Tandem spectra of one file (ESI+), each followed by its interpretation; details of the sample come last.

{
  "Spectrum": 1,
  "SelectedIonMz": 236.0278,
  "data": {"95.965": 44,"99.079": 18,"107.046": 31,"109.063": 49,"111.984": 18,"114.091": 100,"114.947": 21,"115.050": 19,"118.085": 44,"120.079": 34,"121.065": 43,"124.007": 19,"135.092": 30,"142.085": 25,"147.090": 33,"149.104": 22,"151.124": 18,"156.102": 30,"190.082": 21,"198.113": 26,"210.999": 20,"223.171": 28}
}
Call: No confident match or formula. Retention 1.8 min.

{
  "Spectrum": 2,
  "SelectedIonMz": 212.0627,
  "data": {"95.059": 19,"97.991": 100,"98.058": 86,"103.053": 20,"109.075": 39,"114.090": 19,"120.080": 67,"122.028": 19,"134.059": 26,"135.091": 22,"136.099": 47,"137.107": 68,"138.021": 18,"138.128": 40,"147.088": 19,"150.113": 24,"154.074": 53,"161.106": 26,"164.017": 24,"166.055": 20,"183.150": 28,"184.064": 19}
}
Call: No confident match or formula. Retention 4.0 min.

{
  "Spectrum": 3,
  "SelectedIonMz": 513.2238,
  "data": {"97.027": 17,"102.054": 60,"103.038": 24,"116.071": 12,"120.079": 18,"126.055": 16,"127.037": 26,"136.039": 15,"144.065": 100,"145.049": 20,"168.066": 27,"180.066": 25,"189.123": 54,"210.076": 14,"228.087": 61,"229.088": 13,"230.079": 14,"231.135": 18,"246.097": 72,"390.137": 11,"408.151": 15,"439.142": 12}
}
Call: Losses from the precursor: C12H20O10 to 189.123. Fragments with one fitting formula: 116.071 C5H10NO2+, 103.038 C4H7O3+, 102.054 C4H8NO2+. Retention 4.4 min.

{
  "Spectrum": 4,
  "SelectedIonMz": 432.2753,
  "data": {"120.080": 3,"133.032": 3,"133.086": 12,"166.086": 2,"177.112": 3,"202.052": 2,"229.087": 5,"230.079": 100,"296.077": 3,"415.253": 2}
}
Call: Tentative composition C18H42NO10+. Retention 4.5 min.

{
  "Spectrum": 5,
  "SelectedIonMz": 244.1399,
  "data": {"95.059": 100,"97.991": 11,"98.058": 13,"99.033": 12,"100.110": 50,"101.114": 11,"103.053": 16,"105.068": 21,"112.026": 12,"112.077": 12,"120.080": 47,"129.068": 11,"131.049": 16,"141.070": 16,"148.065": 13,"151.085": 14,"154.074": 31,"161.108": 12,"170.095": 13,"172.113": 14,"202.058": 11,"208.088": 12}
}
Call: Fragments with one fitting formula: 112.077 C6H10NO+, 100.110 C6H14N+. Retention 4.6 min.

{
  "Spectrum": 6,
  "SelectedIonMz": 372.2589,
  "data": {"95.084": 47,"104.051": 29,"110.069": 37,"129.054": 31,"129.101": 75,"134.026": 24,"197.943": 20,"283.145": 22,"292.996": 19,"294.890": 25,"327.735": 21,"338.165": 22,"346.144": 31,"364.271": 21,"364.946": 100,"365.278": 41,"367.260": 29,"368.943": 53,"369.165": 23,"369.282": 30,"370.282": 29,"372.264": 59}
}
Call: No confident match or formula. Retention 5.0 min.

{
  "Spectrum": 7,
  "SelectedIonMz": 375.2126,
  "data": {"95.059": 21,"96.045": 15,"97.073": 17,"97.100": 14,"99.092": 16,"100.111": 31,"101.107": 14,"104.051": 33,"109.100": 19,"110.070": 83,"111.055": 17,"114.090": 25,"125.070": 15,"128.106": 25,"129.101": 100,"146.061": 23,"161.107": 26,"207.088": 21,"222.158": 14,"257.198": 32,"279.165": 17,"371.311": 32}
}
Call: Fragments with one fitting formula: 101.107 C5H13N2+, 100.111 C6H14N+, 99.092 C5H11N2+, 97.100 C7H13+. Retention 5.0 min.

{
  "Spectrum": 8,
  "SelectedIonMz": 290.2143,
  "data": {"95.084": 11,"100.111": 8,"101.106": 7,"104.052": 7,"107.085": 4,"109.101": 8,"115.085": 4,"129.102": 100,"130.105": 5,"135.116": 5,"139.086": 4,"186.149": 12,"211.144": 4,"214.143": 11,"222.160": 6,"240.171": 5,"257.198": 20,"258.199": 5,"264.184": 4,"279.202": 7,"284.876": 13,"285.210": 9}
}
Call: Fragments with one fitting formula: 101.106 C5H13N2+, 100.111 C6H14N+. Retention 5.5 min.

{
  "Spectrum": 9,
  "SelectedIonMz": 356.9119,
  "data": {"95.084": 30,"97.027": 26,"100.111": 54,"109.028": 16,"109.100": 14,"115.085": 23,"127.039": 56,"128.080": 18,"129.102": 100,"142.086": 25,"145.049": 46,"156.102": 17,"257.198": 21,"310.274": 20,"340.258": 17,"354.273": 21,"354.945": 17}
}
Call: Fragments with one fitting formula: 115.085 C5H11N2O+, 100.111 C6H14N+. Retention 5.5 min.

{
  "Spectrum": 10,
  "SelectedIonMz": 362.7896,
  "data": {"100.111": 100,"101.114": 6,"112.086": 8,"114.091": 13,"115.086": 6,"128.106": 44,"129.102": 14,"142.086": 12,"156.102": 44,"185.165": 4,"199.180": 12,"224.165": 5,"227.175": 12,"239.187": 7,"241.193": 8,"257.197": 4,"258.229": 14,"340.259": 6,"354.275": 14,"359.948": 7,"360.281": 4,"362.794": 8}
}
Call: Fragments with one fitting formula: 115.086 C5H11N2O+, 100.111 C6H14N+. Retention 6.0 min.

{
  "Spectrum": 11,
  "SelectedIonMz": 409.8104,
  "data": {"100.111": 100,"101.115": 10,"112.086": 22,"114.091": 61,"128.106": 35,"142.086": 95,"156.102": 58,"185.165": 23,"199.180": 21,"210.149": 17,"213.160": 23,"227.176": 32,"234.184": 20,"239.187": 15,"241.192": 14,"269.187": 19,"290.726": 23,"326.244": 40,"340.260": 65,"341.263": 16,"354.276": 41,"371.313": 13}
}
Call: Fragments with one fitting formula: 100.111 C6H14N+. Retention 6.5 min.

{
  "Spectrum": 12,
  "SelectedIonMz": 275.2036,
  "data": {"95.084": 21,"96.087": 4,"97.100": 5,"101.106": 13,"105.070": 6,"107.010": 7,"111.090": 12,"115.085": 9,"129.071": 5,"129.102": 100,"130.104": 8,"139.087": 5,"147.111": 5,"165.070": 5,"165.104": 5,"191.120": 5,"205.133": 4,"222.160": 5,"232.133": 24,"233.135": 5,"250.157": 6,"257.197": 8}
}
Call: Fragments with one fitting formula: 115.085 C5H11N2O+, 101.106 C5H13N2+, 97.100 C7H13+. Candidate ion formulas, none certain: C12H27N4O3+ 0.31. Retention 6.7 min.

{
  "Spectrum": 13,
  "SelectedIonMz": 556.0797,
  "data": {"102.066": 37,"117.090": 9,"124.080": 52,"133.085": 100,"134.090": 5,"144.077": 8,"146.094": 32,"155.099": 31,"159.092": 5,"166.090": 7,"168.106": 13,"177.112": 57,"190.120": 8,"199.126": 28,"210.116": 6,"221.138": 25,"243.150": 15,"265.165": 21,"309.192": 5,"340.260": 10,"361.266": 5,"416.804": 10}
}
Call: Not annotated. Retention 7.1 min.

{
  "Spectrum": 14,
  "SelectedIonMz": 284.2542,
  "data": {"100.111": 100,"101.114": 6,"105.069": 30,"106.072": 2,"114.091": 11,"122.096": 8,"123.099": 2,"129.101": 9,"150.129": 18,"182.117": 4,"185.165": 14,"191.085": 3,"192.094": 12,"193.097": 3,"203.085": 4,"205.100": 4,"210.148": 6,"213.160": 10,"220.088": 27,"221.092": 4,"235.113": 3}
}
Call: Fragments with one fitting formula: 100.111 C6H14N+. Candidate ion formulas, none certain: C17H34NO2+ 0.21. Retention 7.7 min.

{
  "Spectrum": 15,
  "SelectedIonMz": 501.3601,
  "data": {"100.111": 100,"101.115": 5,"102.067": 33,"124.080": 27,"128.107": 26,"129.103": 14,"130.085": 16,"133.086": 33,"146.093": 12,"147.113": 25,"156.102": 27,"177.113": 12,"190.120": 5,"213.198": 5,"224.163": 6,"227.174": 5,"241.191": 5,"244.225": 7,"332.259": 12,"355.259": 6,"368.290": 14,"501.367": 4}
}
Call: Likely formula C25H48N4O6 ([M+H]+, ion C25H49N4O6+). A better scan would help confirm this. (p = 0.88). Retention 7.9 min.
Annotated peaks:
  100.111: C6H14N+
  102.067: C3H8N3O+
  128.107: C7H14NO+
  130.085: C6H12NO2+
  147.113: C6H15N2O2+
  156.102: C8H14NO2+
  224.163: C13H22NO2+
  227.174: C12H23N2O2+
  244.225: C14H30NO2+
  368.290: C20H38N3O3+ loss of C5H11NO3
  501.367: precursor
Ranked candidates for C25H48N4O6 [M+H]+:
  CCCCCCCCCCCC(O)CC(=O)NC(CCC(N)=O)C(=O)NC(CCCCN)C(=O)O (in silico) 12%
  not listed 88%

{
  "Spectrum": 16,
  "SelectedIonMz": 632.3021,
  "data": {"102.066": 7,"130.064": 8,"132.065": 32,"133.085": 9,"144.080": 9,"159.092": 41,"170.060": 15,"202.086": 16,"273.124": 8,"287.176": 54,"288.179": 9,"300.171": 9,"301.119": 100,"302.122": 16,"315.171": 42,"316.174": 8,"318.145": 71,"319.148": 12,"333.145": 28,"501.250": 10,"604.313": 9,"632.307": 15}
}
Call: Candidate ion formulas, none certain: C33H46NO11+ 0.28. Retention 8.1 min.

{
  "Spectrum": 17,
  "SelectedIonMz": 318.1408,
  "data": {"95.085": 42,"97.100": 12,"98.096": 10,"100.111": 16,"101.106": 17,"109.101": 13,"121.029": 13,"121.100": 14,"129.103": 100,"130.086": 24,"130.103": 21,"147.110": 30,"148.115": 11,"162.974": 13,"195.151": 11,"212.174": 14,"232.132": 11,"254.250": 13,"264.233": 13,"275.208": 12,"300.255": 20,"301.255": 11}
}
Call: Fragments with one fitting formula: 109.101 C8H13+, 101.106 C5H13N2+, 100.111 C6H14N+, 98.096 C6H12N+, 97.100 C7H13+. Retention 8.1 min.

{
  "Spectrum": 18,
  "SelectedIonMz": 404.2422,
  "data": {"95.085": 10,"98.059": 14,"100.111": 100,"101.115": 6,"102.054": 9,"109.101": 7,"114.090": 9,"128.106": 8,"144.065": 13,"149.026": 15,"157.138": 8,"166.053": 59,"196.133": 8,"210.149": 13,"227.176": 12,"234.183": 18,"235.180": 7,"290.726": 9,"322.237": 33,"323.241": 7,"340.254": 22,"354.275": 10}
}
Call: Fragments with one fitting formula: 102.054 C4H8NO2+, 100.111 C6H14N+. Retention 9.0 min.

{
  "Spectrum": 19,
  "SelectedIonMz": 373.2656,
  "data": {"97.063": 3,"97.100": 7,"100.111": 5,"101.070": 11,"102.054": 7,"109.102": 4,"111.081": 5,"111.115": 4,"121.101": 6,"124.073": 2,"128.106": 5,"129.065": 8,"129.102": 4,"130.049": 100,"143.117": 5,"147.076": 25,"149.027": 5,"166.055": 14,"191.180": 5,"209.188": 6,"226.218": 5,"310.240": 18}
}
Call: Tentatively 3-hydroxytetradecanoyl glutamine, CCCCCCCCCCCC(O)CC(=O)NC(CCC(N)=O)C(=O)O or a related isomer (C19H36N2O5, [M+H]+). This structure is predicted, not taken from a compound database. Likely class: Carboxylic acids and derivatives. (p = 0.50). Retention 9.1 min.
Annotated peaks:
  97.100: C7H13+
  100.111: C6H14N+
  101.070: C4H9N2O+
  102.054: C4H8NO2+
  111.081: C7H11O+
  111.115: C8H15+
  121.101: C9H13+
  128.106: C7H14NO+
  129.065: C5H9N2O2+
  130.049: C5H8NO3+
  143.117: C7H15N2O+
  147.076: C5H11N2O3+
  191.180: C14H23+ loss of C5H14N2O5
  209.188: C14H25O+ loss of C5H12N2O4
  310.240: C18H32NO3+ loss of CH5NO2
Ranked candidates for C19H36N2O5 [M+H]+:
  3-hydroxytetradecanoyl glutamine, CCCCCCCCCCCC(O)CC(=O)NC(CCC(N)=O)C(=O)O (in silico) 50%
  not listed 50%

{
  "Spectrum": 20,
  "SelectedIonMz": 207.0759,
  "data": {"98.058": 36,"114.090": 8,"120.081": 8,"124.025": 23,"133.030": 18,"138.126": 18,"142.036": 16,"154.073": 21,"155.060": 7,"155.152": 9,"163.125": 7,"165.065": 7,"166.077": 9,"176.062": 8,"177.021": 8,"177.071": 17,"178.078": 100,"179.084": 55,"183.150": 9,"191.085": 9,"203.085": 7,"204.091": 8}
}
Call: No confident match or formula. Retention 9.3 min.

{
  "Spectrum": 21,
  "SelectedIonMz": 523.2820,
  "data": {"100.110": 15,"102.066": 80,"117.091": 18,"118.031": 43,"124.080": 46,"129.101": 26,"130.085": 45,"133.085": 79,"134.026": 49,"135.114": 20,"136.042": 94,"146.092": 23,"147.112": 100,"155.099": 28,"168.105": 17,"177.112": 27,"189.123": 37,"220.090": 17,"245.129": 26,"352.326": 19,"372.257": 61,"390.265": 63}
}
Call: Fragments with one fitting formula: 100.110 C6H14N+. Retention 9.7 min.

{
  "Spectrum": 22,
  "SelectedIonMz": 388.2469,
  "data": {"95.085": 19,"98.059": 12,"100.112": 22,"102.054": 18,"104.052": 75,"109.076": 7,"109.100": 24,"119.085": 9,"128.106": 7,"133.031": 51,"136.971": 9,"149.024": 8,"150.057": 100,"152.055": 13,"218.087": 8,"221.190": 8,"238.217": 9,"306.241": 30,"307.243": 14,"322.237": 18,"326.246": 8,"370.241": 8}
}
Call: Fragments with one fitting formula: 109.076 C6H9N2+, 102.054 C4H8NO2+, 100.112 C6H14N+. Candidate ion formulas, none certain: C20H38NO4S+ 0.24. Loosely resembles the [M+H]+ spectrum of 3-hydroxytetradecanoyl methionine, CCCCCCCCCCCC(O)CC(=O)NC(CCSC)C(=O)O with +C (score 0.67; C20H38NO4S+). Retention 10.5 min.

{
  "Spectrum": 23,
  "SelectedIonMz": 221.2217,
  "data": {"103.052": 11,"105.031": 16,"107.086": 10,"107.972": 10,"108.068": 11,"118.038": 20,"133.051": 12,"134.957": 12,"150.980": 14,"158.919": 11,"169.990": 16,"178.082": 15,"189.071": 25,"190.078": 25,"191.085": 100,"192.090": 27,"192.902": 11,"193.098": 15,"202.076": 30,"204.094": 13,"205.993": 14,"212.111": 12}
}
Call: No annotation. Retention 11.1 min.

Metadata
Organism: Photorhabdus or Xenorhabdus
Instrument: impact
Preparation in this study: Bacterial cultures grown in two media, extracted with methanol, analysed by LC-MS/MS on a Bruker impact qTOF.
This injection: material: bacterial culture extract; method: Bruker impact qTOF LC-MS/MS; extract: methanol
Dataset: PhotoXeno Thai screen
